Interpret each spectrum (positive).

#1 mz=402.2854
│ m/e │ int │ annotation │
│ 85.0649 │ 1000 │ C5H9O+ │
│ 217.1589 │ 862 │ C15H21O+ │
│ 159.1169 │ 789 │ C12H15+ │
│ 199.1481 │ 501 │ C15H19+ │
│ 107.0856 │ 494 │ C8H11+ │
│ 335.2216 │ 449 │ C20H31O4+ (CH9NO2 lost) │
│ 99.0441 │ 361 │ C5H7O2+ │
│ 253.1798 │ 292 │ C15H25O3+ │
│ 125.0961 │ 266 │  │
│ 235.1693 │ 244 │  │
│ 127.0753 │ 207 │  │
│ 317.2106 │ 205 │ C20H29O3+ (CH11NO3 lost) │
│ 157.1012 │ 200 │ C12H13+ │
│ 141.0910 │ 192 │ C8H13O2+ │
│ 177.1276 │ 190 │ C12H17O+ │
│ 119.0856 │ 190 │ C9H11+ │
│ 93.0699 │ 181 │ C7H9+ │
│ 95.0856 │ 181 │ C7H11+ │
Interpretation: Likely formula C21H36O6 ([M+NH4]+, ion C21H40NO6+). Observed at 8.8 min.

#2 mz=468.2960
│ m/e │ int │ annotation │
│ 183.1017 │ 1000 │ C10H15O3+ │
│ 99.0441 │ 830 │ C5H7O2+ │
│ 109.0649 │ 596 │ C7H9O+ │
│ 165.0911 │ 546 │  │
│ 433.2613 │ 544 │  │
│ 415.2496 │ 533 │  │
│ 167.1068 │ 530 │  │
│ 127.0754 │ 495 │  │
│ 149.0962 │ 425 │  │
│ 251.1641 │ 385 │ C15H23O3+ │
│ 123.0804 │ 381 │  │
│ 205.1224 │ 362 │ C13H17O2+ │
│ 153.0912 │ 355 │  │
│ 107.0856 │ 355 │ C8H11+ │
│ 93.0699 │ 353 │ C7H9+ │
│ 95.0492 │ 349 │ C6H7O+ │
│ 133.1012 │ 326 │  │
│ 135.0805 │ 322 │  │
Interpretation: Likely formula C25H38O7 ([M+NH4]+, ion C25H42NO7+). Observed at 8.8 min.

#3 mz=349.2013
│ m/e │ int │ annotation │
│ 99.0441 │ 1000 │ C5H7O2+ │
│ 85.0649 │ 931 │ C5H9O+ │
│ 109.0649 │ 917 │ C7H9O+ │
│ 349.2008 │ 899 │ C20H29O5+ (precursor) │
│ 135.0806 │ 887 │  │
│ 149.0962 │ 836 │  │
│ 331.1914 │ 833 │ C20H27O4+ (H2O lost) │
│ 123.0805 │ 638 │  │
│ 107.0856 │ 638 │ C8H11+ │
│ 93.0700 │ 616 │ C7H9+ │
│ 95.0856 │ 577 │ C7H11+ │
│ 165.0911 │ 512 │  │
│ 145.1012 │ 504 │  │
│ 161.0963 │ 496 │ C11H13O+ │
│ 205.1224 │ 493 │ C13H17O2+ │
│ 121.1012 │ 491 │  │
│ 313.1808 │ 487 │ C20H25O3+ (2 H2O lost) │
│ 95.0492 │ 470 │ C6H7O+ │
Interpretation: The ion is C20H29O5+. This scan alone may not settle the call. Observed at 8.8 min.

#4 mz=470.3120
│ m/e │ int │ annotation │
│ 251.1642 │ 1000 │ C15H23O3+ │
│ 99.0441 │ 797 │ C5H7O2+ │
│ 417.2651 │ 744 │  │
│ 435.2771 │ 672 │  │
│ 183.1018 │ 628 │ C10H15O3+ │
│ 167.1068 │ 611 │  │
│ 233.1537 │ 601 │ C15H21O2+ │
│ 267.1589 │ 599 │ C15H23O4+ │
│ 109.0648 │ 562 │ C7H9O+ │
│ 399.2542 │ 455 │ C25H35O4+ (H9NO3 lost) │
│ 123.0805 │ 436 │  │
│ 95.0855 │ 436 │ C7H11+ │
│ 209.1170 │ 435 │ C12H17O3+ │
│ 165.0911 │ 434 │  │
│ 133.1012 │ 431 │  │
│ 107.0855 │ 410 │ C8H11+ │
│ 175.1118 │ 398 │ C12H15O+ │
│ 149.0961 │ 397 │  │
Interpretation: Likely formula C25H40O7 ([M+NH4]+, ion C25H44NO7+). Observed at 8.8 min.

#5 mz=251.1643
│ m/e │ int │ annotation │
│ 151.0754 │ 1000 │ C9H11O2+ │
│ 233.1537 │ 988 │ C15H21O2+ (H2O lost) │
│ 251.1645 │ 935 │ C15H23O3+ (precursor) │
│ 219.0654 │ 884 │  │
│ 99.0441 │ 810 │ C5H7O2+ │
│ 175.1118 │ 776 │ C12H15O+ (C3H8O2 lost) │
│ 123.0804 │ 747 │  │
│ 133.1012 │ 744 │  │
│ 93.0699 │ 711 │ C7H9+ │
│ 105.0699 │ 598 │ C8H9+ │
│ 109.0648 │ 558 │ C7H9O+ │
│ 215.1432 │ 529 │ C15H19O+ (2 H2O lost) │
│ 157.1013 │ 519 │ C12H13+ (C3H10O3 lost) │
│ 107.0855 │ 513 │ C8H11+ │
│ 85.0649 │ 474 │ C5H9O+ │
│ 151.1117 │ 454 │  │
│ 95.0855 │ 448 │ C7H11+ │
│ 169.1224 │ 426 │ C10H17O2+ (C5H6O lost) │
Interpretation: Likely formula C15H22O3 ([M+H]+, ion C15H23O3+). Observed at 8.9 min.

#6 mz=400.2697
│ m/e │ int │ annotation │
│ 333.2060 │ 1000 │ C20H29O4+ (CH9NO2 lost) │
│ 99.0441 │ 999 │ C5H7O2+ │
│ 183.1019 │ 897 │ C10H15O3+ │
│ 151.1119 │ 757 │  │
│ 351.2171 │ 756 │ C20H31O5+ (CH7NO lost) │
│ 251.1639 │ 723 │ C15H23O3+ │
│ 93.0700 │ 674 │ C7H9+ │
│ 167.1068 │ 663 │  │
│ 95.0856 │ 656 │ C7H11+ │
│ 109.0649 │ 654 │ C7H9O+ │
│ 123.0805 │ 642 │  │
│ 315.1953 │ 631 │ C20H27O3+ (CH11NO3 lost) │
│ 133.1012 │ 603 │  │
│ 107.0856 │ 587 │ C8H11+ │
│ 95.0492 │ 576 │ C6H7O+ │
│ 111.0805 │ 566 │ C7H11O+ │
│ 153.0912 │ 564 │  │
│ 125.0961 │ 548 │  │
Interpretation: Likely formula C21H34O6 ([M+NH4]+, ion C21H38NO6+). Observed at 9.0 min.

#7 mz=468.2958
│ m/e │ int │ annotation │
│ 183.1019 │ 1000 │ C10H15O3+ │
│ 99.0441 │ 712 │ C5H7O2+ │
│ 109.0649 │ 644 │ C7H9O+ │
│ 165.0912 │ 597 │  │
│ 167.1069 │ 580 │  │
│ 433.2607 │ 552 │  │
│ 107.0856 │ 447 │ C8H11+ │
│ 415.2487 │ 445 │ C25H35O5+ (2 H2O + NH3 lost) │
│ 123.0805 │ 430 │  │
│ 93.0700 │ 423 │ C7H9+ │
│ 149.0963 │ 418 │  │
│ 85.0649 │ 405 │ C5H9O+ │
│ 95.0492 │ 404 │ C6H7O+ │
│ 95.0856 │ 404 │ C7H11+ │
│ 133.1013 │ 395 │  │
│ 153.0912 │ 373 │  │
│ 267.1592 │ 359 │ C15H23O4+ │
│ 205.1224 │ 346 │ C13H17O2+ │
Interpretation: Likely formula C25H38O7 ([M+NH4]+, ion C25H42NO7+). Observed at 9.1 min.

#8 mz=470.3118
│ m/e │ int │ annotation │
│ 183.1019 │ 1000 │ C10H15O3+ │
│ 109.0649 │ 975 │ C7H9O+ │
│ 335.2220 │ 688 │ C20H31O4+ │
│ 99.0442 │ 615 │ C5H7O2+ │
│ 167.1069 │ 583 │  │
│ 165.0912 │ 563 │  │
│ 417.2649 │ 554 │ C25H37O5+ (2 H2O + NH3 lost) │
│ 317.2115 │ 492 │  │
│ 133.1013 │ 453 │  │
│ 107.0856 │ 441 │ C8H11+ │
│ 95.0856 │ 440 │ C7H11+ │
│ 93.0700 │ 417 │ C7H9+ │
│ 95.0492 │ 413 │ C6H7O+ │
│ 435.2787 │ 402 │  │
│ 111.0805 │ 401 │ C7H11O+ │
│ 173.1327 │ 399 │ C13H17+ │
│ 123.0805 │ 398 │  │
│ 119.0856 │ 392 │ C9H11+ │
Interpretation: Likely formula C25H40O7 ([M+NH4]+, ion C25H44NO7+). Observed at 9.1 min.

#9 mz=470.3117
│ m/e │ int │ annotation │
│ 335.2218 │ 1000 │ C20H31O4+ │
│ 109.0648 │ 821 │ C7H9O+ │
│ 183.1017 │ 708 │ C10H15O3+ │
│ 317.2112 │ 614 │  │
│ 418.9954 │ 488 │  │
│ 417.0160 │ 446 │  │
│ 353.2324 │ 370 │ C20H33O5+ │
│ 173.1326 │ 338 │ C13H17+ │
│ 299.2006 │ 327 │  │
│ 99.0441 │ 293 │ C5H7O2+ │
│ 133.1012 │ 266 │  │
│ 167.1067 │ 261 │  │
│ 237.1481 │ 258 │ C14H21O3+ │
│ 165.0911 │ 252 │  │
│ 119.0855 │ 248 │ C9H11+ │
│ 111.0804 │ 210 │ C7H11O+ │
│ 259.1694 │ 206 │  │
│ 95.0855 │ 199 │ C7H11+ │
Interpretation: Likely formula C25H40O7 ([M+NH4]+, ion C25H44NO7+). Observed at 9.2 min.

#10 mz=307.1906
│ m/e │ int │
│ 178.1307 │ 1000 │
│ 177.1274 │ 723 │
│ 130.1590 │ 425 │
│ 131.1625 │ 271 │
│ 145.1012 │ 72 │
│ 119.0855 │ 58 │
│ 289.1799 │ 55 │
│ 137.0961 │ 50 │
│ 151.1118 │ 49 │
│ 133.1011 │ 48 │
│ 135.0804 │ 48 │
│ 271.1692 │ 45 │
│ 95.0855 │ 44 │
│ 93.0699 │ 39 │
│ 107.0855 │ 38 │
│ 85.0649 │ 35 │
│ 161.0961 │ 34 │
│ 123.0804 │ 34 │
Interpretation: The ion is C18H27O4+. Some main peaks are unassigned, so the spectrum may be mixed. Observed at 9.3 min.

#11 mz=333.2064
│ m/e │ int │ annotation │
│ 98.9842 │ 1000 │  │
│ 315.1963 │ 231 │ C20H27O3+ (H2O lost) │
│ 333.2061 │ 210 │ C20H29O4+ (precursor) │
│ 109.0649 │ 181 │ C7H9O+ │
│ 99.0441 │ 170 │ C5H7O2+ │
│ 155.1262 │ 167 │  │
│ 173.1360 │ 167 │  │
│ 107.0855 │ 159 │ C8H11+ │
│ 85.0649 │ 159 │ C5H9O+ │
│ 176.9892 │ 151 │  │
│ 154.1227 │ 149 │  │
│ 135.0804 │ 148 │  │
│ 125.0962 │ 142 │  │
│ 123.0804 │ 138 │  │
│ 149.0962 │ 138 │  │
│ 93.0699 │ 136 │ C7H9+ │
│ 95.0856 │ 135 │ C7H11+ │
│ 133.1012 │ 125 │  │
Interpretation: The ion is C20H29O4+. Observed at 9.5 min.

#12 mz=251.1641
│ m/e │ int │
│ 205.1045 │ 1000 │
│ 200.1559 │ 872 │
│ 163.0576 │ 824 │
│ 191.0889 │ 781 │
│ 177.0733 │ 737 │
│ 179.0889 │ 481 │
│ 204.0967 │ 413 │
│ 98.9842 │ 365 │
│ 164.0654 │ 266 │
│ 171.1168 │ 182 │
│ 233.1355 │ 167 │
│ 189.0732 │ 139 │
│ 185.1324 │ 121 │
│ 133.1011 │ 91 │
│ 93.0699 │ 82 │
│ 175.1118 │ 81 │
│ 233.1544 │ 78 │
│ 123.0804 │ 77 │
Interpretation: Likely formula C15H22O3 ([M+H]+, ion C15H23O3+). Some main peaks are unassigned, so the spectrum may be mixed. Observed at 9.5 min.

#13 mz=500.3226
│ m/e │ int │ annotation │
│ 251.1642 │ 1000 │ C15H23O3+ │
│ 239.1486 │ 892 │ C10H23O6+ │
│ 89.0598 │ 863 │ C4H9O2+ │
│ 99.0441 │ 796 │ C5H7O2+ │
│ 133.0860 │ 750 │  │
│ 183.1018 │ 688 │ C10H15O3+ │
│ 151.1118 │ 681 │  │
│ 167.1068 │ 671 │  │
│ 85.0649 │ 654 │ C5H9O+ │
│ 109.0649 │ 647 │ C7H9O+ │
│ 107.0856 │ 530 │ C8H11+ │
│ 123.0805 │ 528 │  │
│ 111.0805 │ 522 │ C7H11O+ │
│ 133.1012 │ 519 │  │
│ 165.0912 │ 508 │  │
│ 93.0699 │ 505 │ C7H9+ │
│ 125.0961 │ 497 │  │
│ 433.2588 │ 496 │ C25H37O6+ (CH9NO2 lost) │
Interpretation: Likely formula C26H42O8 ([M+NH4]+, ion C26H46NO8+). Observed at 9.5 min.

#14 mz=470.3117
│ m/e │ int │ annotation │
│ 167.1068 │ 1000 │  │
│ 99.0441 │ 952 │ C5H7O2+ │
│ 109.0649 │ 854 │ C7H9O+ │
│ 107.0856 │ 795 │ C8H11+ │
│ 95.0856 │ 708 │ C7H11+ │
│ 85.0649 │ 704 │ C5H9O+ │
│ 93.0700 │ 699 │ C7H9+ │
│ 95.0492 │ 671 │ C6H7O+ │
│ 123.0805 │ 667 │  │
│ 111.0805 │ 660 │ C7H11O+ │
│ 183.1020 │ 659 │ C10H15O3+ │
│ 133.1013 │ 655 │  │
│ 151.1118 │ 640 │  │
│ 149.0963 │ 626 │  │
│ 125.0962 │ 623 │  │
│ 153.0912 │ 587 │  │
│ 121.1012 │ 563 │  │
│ 165.0911 │ 561 │  │
Interpretation: Likely formula C25H40O7 ([M+NH4]+, ion C25H44NO7+). Observed at 9.5 min.

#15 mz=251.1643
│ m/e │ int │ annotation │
│ 251.1650 │ 1000 │ C15H23O3+ (precursor) │
│ 191.0890 │ 662 │  │
│ 149.0420 │ 446 │  │
│ 233.1541 │ 419 │ C15H21O2+ (H2O lost) │
│ 163.0576 │ 361 │  │
│ 123.0804 │ 209 │  │
│ 133.1012 │ 201 │  │
│ 175.1118 │ 190 │ C12H15O+ (C3H8O2 lost) │
│ 93.0699 │ 189 │ C7H9+ │
│ 205.1047 │ 173 │  │
│ 99.0441 │ 172 │ C5H7O2+ │
│ 179.0890 │ 155 │  │
│ 158.1090 │ 152 │ C12H14+• │
│ 169.1223 │ 151 │ C10H17O2+ (C5H6O lost) │
│ 200.1559 │ 150 │  │
│ 177.0734 │ 136 │  │
│ 107.0855 │ 132 │ C8H11+ │
│ 109.0648 │ 132 │ C7H9O+ │
Interpretation: Tentative composition C15H23O3+. Observed at 9.6 min.

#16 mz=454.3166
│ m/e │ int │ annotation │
│ 251.1643 │ 1000 │ C15H23O3+ │
│ 233.1537 │ 507 │ C15H21O2+ │
│ 191.1431 │ 284 │ C13H19O+ │
│ 215.1433 │ 248 │ C15H19O+ │
│ 181.1223 │ 243 │ C11H17O2+ │
│ 269.1749 │ 199 │ C15H25O4+ │
│ 175.1119 │ 193 │ C12H15O+ │
│ 123.0805 │ 186 │  │
│ 99.0441 │ 164 │ C5H7O2+ │
│ 109.0648 │ 155 │ C7H9O+ │
│ 173.1326 │ 152 │ C13H17+ │
│ 167.1068 │ 135 │  │
│ 151.1118 │ 124 │  │
│ 95.0855 │ 122 │ C7H11+ │
│ 197.1326 │ 120 │ C15H17+ │
│ 107.0855 │ 119 │ C8H11+ │
│ 133.1012 │ 113 │  │
│ 121.1012 │ 109 │  │
Interpretation: Likely formula C25H40O6 ([M+NH4]+, ion C25H44NO6+). Observed at 9.6 min.

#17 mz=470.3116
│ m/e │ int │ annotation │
│ 99.0441 │ 1000 │ C5H7O2+ │
│ 107.0856 │ 807 │ C8H11+ │
│ 109.0649 │ 783 │ C7H9O+ │
│ 167.1069 │ 769 │  │
│ 183.1019 │ 666 │ C10H15O3+ │
│ 95.0856 │ 664 │ C7H11+ │
│ 151.1119 │ 645 │  │
│ 93.0699 │ 626 │ C7H9+ │
│ 111.0805 │ 621 │ C7H11O+ │
│ 123.0805 │ 614 │  │
│ 133.1013 │ 612 │  │
│ 165.0912 │ 604 │  │
│ 85.0649 │ 584 │ C5H9O+ │
│ 149.0963 │ 578 │  │
│ 95.0492 │ 554 │ C6H7O+ │
│ 121.1012 │ 553 │  │
│ 127.0754 │ 546 │  │
│ 125.0962 │ 542 │  │
Interpretation: Likely formula C25H40O7 ([M+NH4]+, ion C25H44NO7+). Observed at 9.6 min.

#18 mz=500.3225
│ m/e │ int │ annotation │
│ 99.0441 │ 1000 │ C5H7O2+ │
│ 183.1019 │ 857 │ C10H15O3+ │
│ 167.1068 │ 849 │  │
│ 85.0649 │ 835 │ C5H9O+ │
│ 109.0649 │ 782 │ C7H9O+ │
│ 151.1119 │ 764 │  │
│ 123.0805 │ 729 │  │
│ 251.1641 │ 727 │ C15H23O3+ │
│ 107.0856 │ 705 │ C8H11+ │
│ 133.1013 │ 678 │  │
│ 125.0961 │ 663 │  │
│ 93.0700 │ 640 │ C7H9+ │
│ 433.2575 │ 619 │ C25H37O6+ (CH9NO2 lost) │
│ 111.0805 │ 614 │ C7H11O+ │
│ 149.0962 │ 570 │  │
│ 165.0912 │ 564 │  │
│ 95.0856 │ 554 │ C7H11+ │
│ 95.0492 │ 550 │ C6H7O+ │
Interpretation: Likely formula C26H42O8 ([M+NH4]+, ion C26H46NO8+). Observed at 9.6 min.

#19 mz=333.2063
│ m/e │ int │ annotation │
│ 136.1202 │ 1000 │  │
│ 285.2982 │ 938 │  │
│ 135.1168 │ 932 │ C10H15+ │
│ 95.0855 │ 720 │ C7H11+ │
│ 107.0855 │ 626 │ C8H11+ │
│ 315.1959 │ 613 │ C20H27O3+ (H2O lost) │
│ 121.1012 │ 536 │  │
│ 149.0962 │ 456 │  │
│ 93.0699 │ 452 │ C7H9+ │
│ 297.1851 │ 445 │ C20H25O2+ (2 H2O lost) │
│ 151.1118 │ 445 │  │
│ 333.2080 │ 439 │ C20H29O4+ (precursor) │
│ 192.1828 │ 424 │  │
│ 109.0648 │ 415 │ C7H9O+ │
│ 167.1068 │ 414 │  │
│ 145.1013 │ 412 │  │
│ 85.0649 │ 400 │ C5H9O+ │
│ 109.1012 │ 397 │ C8H13+ │
Interpretation: The ion is C20H29O4+. Observed at 9.7 min.

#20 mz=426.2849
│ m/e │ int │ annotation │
│ 241.1434 │ 1000 │ C13H21O4+ │
│ 183.1017 │ 844 │ C10H15O3+ │
│ 133.1012 │ 757 │  │
│ 107.0856 │ 728 │ C8H11+ │
│ 93.0699 │ 618 │ C7H9+ │
│ 167.1068 │ 596 │  │
│ 223.1328 │ 576 │ C13H19O3+ │
│ 151.1118 │ 494 │  │
│ 95.0856 │ 448 │ C7H11+ │
│ 109.0649 │ 445 │ C7H9O+ │
│ 121.1012 │ 431 │  │
│ 111.0805 │ 429 │ C7H11O+ │
│ 99.0441 │ 426 │ C5H7O2+ │
│ 205.1224 │ 416 │ C13H17O2+ │
│ 165.0912 │ 407 │  │
│ 309.2060 │ 406 │ C18H29O4+ │
│ 85.0649 │ 405 │ C5H9O+ │
│ 101.0598 │ 366 │ C5H9O2+ │
Interpretation: Likely formula C23H36O6 ([M+NH4]+, ion C23H40NO6+). Observed at 9.8 min.

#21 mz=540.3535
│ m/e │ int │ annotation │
│ 109.0649 │ 1000 │ C7H9O+ │
│ 183.1018 │ 931 │ C10H15O3+ │
│ 99.0441 │ 773 │ C5H7O2+ │
│ 167.1069 │ 517 │  │
│ 153.0911 │ 500 │  │
│ 165.0912 │ 479 │  │
│ 107.0856 │ 463 │ C8H11+ │
│ 333.2061 │ 423 │ C20H29O4+ │
│ 149.0963 │ 411 │  │
│ 85.0650 │ 409 │ C5H9O+ │
│ 111.0805 │ 393 │ C7H11O+ │
│ 95.0492 │ 392 │ C6H7O+ │
│ 121.1012 │ 384 │  │
│ 123.0805 │ 365 │  │
│ 95.0856 │ 364 │ C7H11+ │
│ 133.1013 │ 364 │  │
│ 93.0700 │ 330 │ C7H9+ │
│ 127.0754 │ 329 │  │
Interpretation: Likely formula C29H46O8 ([M+NH4]+, ion C29H50NO8+). Observed at 9.8 min.

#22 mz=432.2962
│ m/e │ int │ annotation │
│ 207.1380 │ 1000 │ C13H19O2+ │
│ 121.0648 │ 291 │  │
│ 225.1485 │ 224 │ C13H21O3+ │
│ 109.0649 │ 215 │ C7H9O+ │
│ 383.2433 │ 176 │ C21H35O6+ (CH7NO lost) │
│ 189.1274 │ 173 │ C13H17O+ │
│ 85.0649 │ 143 │ C5H9O+ │
│ 147.1169 │ 140 │  │
│ 95.0855 │ 135 │ C7H11+ │
│ 95.0492 │ 133 │ C6H7O+ │
│ 107.0855 │ 131 │ C8H11+ │
│ 123.0805 │ 129 │  │
│ 97.0649 │ 128 │ C6H9O+ │
│ 125.0961 │ 119 │  │
│ 167.1068 │ 119 │  │
│ 93.0700 │ 119 │ C7H9+ │
│ 111.0805 │ 118 │ C7H11O+ │
│ 149.0962 │ 117 │  │
Interpretation: Likely formula C22H38O7 ([M+NH4]+, ion C22H42NO7+). Observed at 9.8 min.

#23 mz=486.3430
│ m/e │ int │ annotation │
│ 319.2269 │ 1000 │  │
│ 99.0441 │ 811 │ C5H7O2+ │
│ 173.1326 │ 782 │ C13H17+ │
│ 85.0649 │ 706 │ C5H9O+ │
│ 301.2164 │ 678 │  │
│ 167.1068 │ 589 │  │
│ 419.2814 │ 575 │  │
│ 133.1013 │ 559 │  │
│ 337.2378 │ 554 │ C20H33O4+ │
│ 109.0649 │ 546 │ C7H9O+ │
│ 293.2110 │ 536 │ C18H29O3+ │
│ 95.0856 │ 532 │ C7H11+ │
│ 107.0856 │ 490 │ C8H11+ │
│ 151.1118 │ 474 │  │
│ 125.0962 │ 458 │  │
│ 123.0805 │ 453 │  │
│ 283.2060 │ 451 │  │
│ 93.0699 │ 440 │ C7H9+ │
Interpretation: Likely formula C26H44O7 ([M+NH4]+, ion C26H48NO7+). Observed at 9.9 min.

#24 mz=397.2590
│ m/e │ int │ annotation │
│ 207.1381 │ 1000 │ C13H19O2+ │
│ 121.0649 │ 659 │  │
│ 109.0649 │ 435 │ C7H9O+ │
│ 95.0856 │ 429 │ C7H11+ │
│ 107.0856 │ 427 │ C8H11+ │
│ 119.0856 │ 413 │ C9H11+ │
│ 125.0962 │ 400 │  │
│ 209.1536 │ 388 │ C13H21O2+ │
│ 93.0700 │ 379 │ C7H9+ │
│ 191.1432 │ 372 │ C13H19O+ │
│ 149.1327 │ 365 │ C11H17+ │
│ 147.1170 │ 347 │  │
│ 97.0649 │ 341 │ C6H9O+ │
│ 133.1013 │ 329 │  │
│ 151.1119 │ 309 │  │
│ 81.0701 │ 303 │ C6H9+ │
│ 123.0805 │ 301 │  │
│ 189.1275 │ 297 │ C13H17O+ │
Interpretation: Likely formula C22H36O6 ([M+H]+, ion C22H37O6+). Observed at 9.9 min.

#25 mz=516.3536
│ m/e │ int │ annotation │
│ 167.1069 │ 1000 │  │
│ 259.1695 │ 990 │ C17H23O2+ │
│ 85.0649 │ 947 │ C5H9O+ │
│ 251.1643 │ 881 │ C15H23O3+ │
│ 99.0442 │ 828 │ C5H7O2+ │
│ 277.1803 │ 791 │ C17H25O3+ │
│ 151.1119 │ 647 │  │
│ 133.1013 │ 644 │  │
│ 109.0649 │ 640 │ C7H9O+ │
│ 149.0964 │ 625 │  │
│ 93.0700 │ 614 │ C7H9+ │
│ 107.0856 │ 602 │ C8H11+ │
│ 169.1225 │ 564 │ C10H17O2+ │
│ 295.1911 │ 564 │ C17H27O4+ │
│ 123.0805 │ 541 │  │
│ 125.0962 │ 539 │  │
│ 95.0856 │ 521 │ C7H11+ │
│ 291.1958 │ 507 │  │
Interpretation: Likely formula C27H46O8 ([M+NH4]+, ion C27H50NO8+). Observed at 9.9 min.

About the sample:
Source given for the study: environmental samples
MS platform: Q Exactive
Study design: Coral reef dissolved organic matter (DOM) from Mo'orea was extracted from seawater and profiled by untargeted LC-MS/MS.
Method: Q Exactive LC-MS/MS, PPL extract
Setting: coral reef, Mo'orea
Material: seawater DOM (PPL extract)
Study: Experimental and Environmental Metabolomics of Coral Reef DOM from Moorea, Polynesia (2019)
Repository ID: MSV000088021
